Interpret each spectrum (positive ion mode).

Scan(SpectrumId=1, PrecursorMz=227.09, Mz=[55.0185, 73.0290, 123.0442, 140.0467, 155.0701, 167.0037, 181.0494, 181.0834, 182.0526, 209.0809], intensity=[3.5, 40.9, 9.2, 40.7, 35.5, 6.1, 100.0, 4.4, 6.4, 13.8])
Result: Small ions: 155.0701 C8H11O3+, 123.0442 C7H7O2+, 73.0290 C3H5O2+. No confident formula. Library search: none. RT 1.6 min.

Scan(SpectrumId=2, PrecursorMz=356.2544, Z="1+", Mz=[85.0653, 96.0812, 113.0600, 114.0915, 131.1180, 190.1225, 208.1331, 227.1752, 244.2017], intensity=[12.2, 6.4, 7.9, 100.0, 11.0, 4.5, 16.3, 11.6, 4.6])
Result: Small ions: 131.1180 C6H15N2O+, 114.0915 C6H12NO+, 113.0600 C6H9O2+, 96.0812 C6H10N+, 85.0653 C5H9O+. No confident formula. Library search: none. RT 1.6 min.

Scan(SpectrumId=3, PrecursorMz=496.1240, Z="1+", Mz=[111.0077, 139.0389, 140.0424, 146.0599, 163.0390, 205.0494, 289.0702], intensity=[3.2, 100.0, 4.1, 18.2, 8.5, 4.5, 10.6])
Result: Small ions: 146.0599 C9H8NO+, 139.0389 C7H7O3+. No confident formula. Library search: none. RT 1.6 min.

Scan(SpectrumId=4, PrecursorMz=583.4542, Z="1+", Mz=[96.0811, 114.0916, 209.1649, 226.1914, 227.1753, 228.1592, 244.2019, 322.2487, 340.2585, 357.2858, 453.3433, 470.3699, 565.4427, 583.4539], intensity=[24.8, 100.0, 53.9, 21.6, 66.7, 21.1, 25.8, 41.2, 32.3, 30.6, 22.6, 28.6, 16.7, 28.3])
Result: Small ions: 114.0916 C6H12NO+, 96.0811 C6H10N+. No confident formula. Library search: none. RT 1.6 min.

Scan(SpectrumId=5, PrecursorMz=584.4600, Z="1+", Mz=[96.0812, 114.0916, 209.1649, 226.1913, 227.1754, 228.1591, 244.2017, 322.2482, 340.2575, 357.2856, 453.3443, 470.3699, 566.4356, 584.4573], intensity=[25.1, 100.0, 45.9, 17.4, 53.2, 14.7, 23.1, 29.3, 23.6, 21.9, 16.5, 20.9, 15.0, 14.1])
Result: Tentative composition C30H59N6O5+. The selected precursor is its M+1 isotope peak. Confidence 0.65. RT 1.6 min.

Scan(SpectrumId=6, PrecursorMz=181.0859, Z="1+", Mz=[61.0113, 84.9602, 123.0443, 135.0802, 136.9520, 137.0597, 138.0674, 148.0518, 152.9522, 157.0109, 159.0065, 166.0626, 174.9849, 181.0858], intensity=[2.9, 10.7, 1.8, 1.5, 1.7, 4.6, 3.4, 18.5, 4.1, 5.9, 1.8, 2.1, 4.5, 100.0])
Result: Small ions: 135.0802 C9H11O+, 123.0443 C7H7O2+. No confident formula. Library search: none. RT 1.6 min.

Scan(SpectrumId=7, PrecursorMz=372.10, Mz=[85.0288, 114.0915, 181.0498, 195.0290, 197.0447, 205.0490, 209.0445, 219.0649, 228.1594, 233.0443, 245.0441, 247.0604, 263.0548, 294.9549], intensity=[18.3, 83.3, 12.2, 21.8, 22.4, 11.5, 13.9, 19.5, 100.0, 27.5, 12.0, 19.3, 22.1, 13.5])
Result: C16H19O10+; most likely C16H18O10 as [M+H]+. No structure assigned. The selected precursor is its M+1 isotope peak. Confidence 0.83. RT 1.7 min.

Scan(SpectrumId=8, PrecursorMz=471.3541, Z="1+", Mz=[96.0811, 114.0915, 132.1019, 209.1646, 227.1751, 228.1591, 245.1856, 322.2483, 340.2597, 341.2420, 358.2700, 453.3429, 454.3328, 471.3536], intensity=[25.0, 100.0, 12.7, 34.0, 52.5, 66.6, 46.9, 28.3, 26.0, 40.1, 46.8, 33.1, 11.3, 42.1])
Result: Small ions: 132.1019 C6H14NO2+, 114.0915 C6H12NO+, 96.0811 C6H10N+. No confident formula. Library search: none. RT 1.7 min.

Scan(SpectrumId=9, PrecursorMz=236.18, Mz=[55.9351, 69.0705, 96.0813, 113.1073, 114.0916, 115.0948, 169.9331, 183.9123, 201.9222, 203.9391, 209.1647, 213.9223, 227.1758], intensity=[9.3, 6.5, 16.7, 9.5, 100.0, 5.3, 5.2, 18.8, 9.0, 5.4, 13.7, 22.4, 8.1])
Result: No confident formula. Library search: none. RT 1.7 min.

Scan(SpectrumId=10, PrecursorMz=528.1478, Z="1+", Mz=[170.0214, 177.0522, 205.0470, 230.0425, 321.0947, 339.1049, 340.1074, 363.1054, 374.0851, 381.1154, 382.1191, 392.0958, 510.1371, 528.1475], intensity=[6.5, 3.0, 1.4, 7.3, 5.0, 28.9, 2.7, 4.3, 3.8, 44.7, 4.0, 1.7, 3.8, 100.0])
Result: No confident formula. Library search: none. RT 1.7 min.

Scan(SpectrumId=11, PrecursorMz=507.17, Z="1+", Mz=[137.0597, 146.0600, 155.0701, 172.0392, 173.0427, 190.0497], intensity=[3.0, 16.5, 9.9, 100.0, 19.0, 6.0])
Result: Small ions: 155.0701 C8H11O3+. No confident formula. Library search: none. RT 1.7 min.

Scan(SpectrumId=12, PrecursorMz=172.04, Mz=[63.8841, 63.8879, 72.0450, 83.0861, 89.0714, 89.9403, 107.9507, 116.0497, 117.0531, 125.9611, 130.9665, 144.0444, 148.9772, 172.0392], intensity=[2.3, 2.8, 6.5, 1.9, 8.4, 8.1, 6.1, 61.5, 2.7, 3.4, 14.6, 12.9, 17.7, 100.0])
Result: Small ions: 116.0497 C8H6N+. No confident formula. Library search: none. RT 1.7 min.

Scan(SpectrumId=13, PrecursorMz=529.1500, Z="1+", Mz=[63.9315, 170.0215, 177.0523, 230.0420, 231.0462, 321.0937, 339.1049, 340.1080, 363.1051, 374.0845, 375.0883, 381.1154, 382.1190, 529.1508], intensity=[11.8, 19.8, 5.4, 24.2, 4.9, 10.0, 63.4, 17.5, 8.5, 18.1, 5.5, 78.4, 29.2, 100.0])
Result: C24H27NNaO11+; most likely C24H27NO11 as [M+Na]+. No structure assigned. The selected precursor is its M+1 isotope peak. Confidence 0.77. RT 1.7 min.

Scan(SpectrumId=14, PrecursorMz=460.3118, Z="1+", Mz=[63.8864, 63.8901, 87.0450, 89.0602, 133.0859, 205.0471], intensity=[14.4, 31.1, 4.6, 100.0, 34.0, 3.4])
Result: Small ions: 133.0859 C6H13O3+, 89.0602 C4H9O2+. Possible markers: 133.0859 (polyethylene glycol unit), 89.0602 (polyethylene glycol unit). No confident formula. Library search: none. RT 1.7 min.

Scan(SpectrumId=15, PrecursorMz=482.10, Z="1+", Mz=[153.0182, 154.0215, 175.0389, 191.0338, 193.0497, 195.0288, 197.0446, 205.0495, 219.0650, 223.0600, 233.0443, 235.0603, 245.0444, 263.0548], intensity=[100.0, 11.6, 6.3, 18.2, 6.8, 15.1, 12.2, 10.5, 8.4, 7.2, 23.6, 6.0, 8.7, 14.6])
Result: Tentative composition C21H21O13+. The selected precursor is its M+1 isotope peak. Confidence 0.77. RT 1.7 min.

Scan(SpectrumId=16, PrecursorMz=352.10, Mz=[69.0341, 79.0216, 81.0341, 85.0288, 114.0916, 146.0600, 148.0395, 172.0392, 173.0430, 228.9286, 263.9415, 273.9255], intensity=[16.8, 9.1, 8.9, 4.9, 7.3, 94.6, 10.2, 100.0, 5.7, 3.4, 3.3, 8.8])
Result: Small ions: 114.0916 C6H12NO+, 81.0341 C5H5O+, 69.0341 C4H5O+. No confident formula. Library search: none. RT 1.7 min.

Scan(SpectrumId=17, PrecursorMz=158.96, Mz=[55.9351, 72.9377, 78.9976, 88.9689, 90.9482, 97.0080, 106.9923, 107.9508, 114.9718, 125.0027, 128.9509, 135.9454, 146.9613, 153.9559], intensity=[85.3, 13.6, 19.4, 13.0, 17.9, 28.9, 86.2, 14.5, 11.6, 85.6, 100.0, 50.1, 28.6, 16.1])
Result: Likely inorganic or metal-containing ion. Confidence 0.80. RT 1.7 min.

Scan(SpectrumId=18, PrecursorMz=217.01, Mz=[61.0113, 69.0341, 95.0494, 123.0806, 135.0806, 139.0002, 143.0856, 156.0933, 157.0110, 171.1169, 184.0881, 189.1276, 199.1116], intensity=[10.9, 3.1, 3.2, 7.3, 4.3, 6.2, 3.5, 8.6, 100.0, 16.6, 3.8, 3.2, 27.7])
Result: No confident formula. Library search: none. RT 1.7 min.

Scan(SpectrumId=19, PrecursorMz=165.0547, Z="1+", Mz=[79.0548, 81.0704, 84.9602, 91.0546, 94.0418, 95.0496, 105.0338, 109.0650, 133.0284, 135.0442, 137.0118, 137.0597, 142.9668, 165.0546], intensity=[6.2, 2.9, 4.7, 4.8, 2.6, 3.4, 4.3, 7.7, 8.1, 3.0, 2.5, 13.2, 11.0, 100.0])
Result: Small ions: 109.0650 C7H9O+, 95.0496 C6H7O+, 91.0546 C7H7+, 81.0704 C6H9+, 79.0548 C6H7+. Possible markers: 91.0546 (benzyl or tropylium). No confident formula. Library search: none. RT 1.7 min.

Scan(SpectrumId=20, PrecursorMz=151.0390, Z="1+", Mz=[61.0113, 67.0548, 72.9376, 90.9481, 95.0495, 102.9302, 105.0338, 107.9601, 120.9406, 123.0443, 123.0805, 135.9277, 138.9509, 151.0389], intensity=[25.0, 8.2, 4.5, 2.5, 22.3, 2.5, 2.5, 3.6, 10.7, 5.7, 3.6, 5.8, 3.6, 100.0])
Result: Small ions: 123.0443 C7H7O2+, 95.0495 C6H7O+, 67.0548 C5H7+. No confident formula. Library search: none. RT 1.8 min.

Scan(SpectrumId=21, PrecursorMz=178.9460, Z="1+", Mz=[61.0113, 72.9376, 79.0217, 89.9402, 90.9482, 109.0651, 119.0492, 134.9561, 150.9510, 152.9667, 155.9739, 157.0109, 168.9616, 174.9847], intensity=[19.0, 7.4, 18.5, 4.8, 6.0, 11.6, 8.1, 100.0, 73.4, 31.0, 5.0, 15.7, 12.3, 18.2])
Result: Likely inorganic or metal-containing ion. Confidence 0.80. RT 1.8 min.

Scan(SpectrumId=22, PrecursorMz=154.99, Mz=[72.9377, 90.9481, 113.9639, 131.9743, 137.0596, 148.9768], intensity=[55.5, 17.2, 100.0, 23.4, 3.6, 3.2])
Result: Likely inorganic or metal-containing ion. Confidence 0.80. RT 1.8 min.

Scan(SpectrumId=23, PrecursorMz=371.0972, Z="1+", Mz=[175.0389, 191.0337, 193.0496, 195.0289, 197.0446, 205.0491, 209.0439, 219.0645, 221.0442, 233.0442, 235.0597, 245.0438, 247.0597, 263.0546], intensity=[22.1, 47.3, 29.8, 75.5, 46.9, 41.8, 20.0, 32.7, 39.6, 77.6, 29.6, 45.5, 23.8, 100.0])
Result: No confident formula. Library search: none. RT 1.8 min.

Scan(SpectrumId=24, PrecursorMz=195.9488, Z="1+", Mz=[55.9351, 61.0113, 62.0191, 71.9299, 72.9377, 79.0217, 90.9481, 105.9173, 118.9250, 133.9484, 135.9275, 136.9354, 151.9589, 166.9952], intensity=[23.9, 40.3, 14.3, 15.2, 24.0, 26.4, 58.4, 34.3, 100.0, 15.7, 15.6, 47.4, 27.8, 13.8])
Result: Likely inorganic or metal-containing ion. Confidence 0.80. RT 1.8 min.

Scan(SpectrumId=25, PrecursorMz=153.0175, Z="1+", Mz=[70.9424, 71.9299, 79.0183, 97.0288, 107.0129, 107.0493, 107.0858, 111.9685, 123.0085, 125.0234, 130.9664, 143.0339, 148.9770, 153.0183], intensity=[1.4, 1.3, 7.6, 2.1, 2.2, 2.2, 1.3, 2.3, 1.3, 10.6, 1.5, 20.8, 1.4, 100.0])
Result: Small ions: 125.0234 C6H5O3+, 97.0288 C5H5O2+, 79.0183 C5H3O+. No confident formula. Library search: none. RT 1.8 min.

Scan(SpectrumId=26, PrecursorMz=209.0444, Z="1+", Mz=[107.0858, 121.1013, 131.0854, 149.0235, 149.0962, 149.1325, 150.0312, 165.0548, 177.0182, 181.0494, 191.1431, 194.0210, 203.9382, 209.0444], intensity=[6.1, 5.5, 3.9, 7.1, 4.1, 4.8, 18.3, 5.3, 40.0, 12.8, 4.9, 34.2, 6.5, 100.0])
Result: No confident formula. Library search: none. RT 1.8 min.

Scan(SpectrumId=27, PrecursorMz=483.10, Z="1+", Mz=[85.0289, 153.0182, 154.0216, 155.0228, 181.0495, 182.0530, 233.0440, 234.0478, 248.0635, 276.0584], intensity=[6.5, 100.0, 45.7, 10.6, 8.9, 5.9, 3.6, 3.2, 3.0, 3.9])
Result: Small ions: 85.0289 C4H5O2+. No confident formula. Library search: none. RT 1.8 min.

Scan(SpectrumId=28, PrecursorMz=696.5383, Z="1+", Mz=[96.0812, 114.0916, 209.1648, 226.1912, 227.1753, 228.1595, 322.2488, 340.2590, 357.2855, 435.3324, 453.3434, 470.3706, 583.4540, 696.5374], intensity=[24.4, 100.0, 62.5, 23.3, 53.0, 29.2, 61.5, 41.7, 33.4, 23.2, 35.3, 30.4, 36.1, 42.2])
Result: Small ions: 114.0916 C6H12NO+, 96.0812 C6H10N+. No confident formula. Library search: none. RT 1.8 min.

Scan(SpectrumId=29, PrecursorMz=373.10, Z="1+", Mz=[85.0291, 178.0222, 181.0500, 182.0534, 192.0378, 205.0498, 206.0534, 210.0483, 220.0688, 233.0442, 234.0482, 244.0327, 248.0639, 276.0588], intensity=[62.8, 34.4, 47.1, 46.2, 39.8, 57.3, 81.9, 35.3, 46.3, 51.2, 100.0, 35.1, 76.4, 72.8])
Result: Reads as calcium adduct ion (CaC15H25O6S+). Confidence 0.66. RT 1.8 min.

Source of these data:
Sample origin: Euphorbiaceae
MS platform: Q-Exactive Plus
Preparation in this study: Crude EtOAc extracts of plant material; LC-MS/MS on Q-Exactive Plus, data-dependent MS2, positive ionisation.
Method: Q-Exactive Plus, ddMS2, positive mode
Extract: ethyl acetate
Setting: New Caledonia
Material: plant crude extract
Data set: New Caledonian Euphorbiaceae part2
